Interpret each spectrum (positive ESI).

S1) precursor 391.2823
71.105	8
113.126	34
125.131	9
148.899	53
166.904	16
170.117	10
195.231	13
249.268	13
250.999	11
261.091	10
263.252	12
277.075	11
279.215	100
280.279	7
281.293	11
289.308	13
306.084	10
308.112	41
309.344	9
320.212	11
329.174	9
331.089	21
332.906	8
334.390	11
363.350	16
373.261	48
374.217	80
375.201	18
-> Ion formula probably C24H39O4+. RT = 29.1 min

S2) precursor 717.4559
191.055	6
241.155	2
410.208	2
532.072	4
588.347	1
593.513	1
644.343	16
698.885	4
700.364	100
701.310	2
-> Ion formula probably C42H61N4O6+. A better scan would help confirm this. Much of the strong signal is not assigned to this ion. RT = 29.2 min

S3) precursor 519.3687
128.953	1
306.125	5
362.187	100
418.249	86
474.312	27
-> Precursor loses C2H7N to 474.312. Formula candidates: C30H52N2O3P+ 0.08. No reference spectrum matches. RT = 29.2 min

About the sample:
Organism: Mus musculus
Mass spectrometer: LTQ Orbitrap Velos
This injection: strain: C57BL/6J; extract: MPLEx chloroform/methanol, lipid phase; material: brain cortex; time: 6 days; treatment: mock (PBS); method: LC-MS/MS lipidomics, positive mode, C18 150 mm
Data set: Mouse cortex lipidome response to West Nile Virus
Tags: omics, lipidomics, WNV
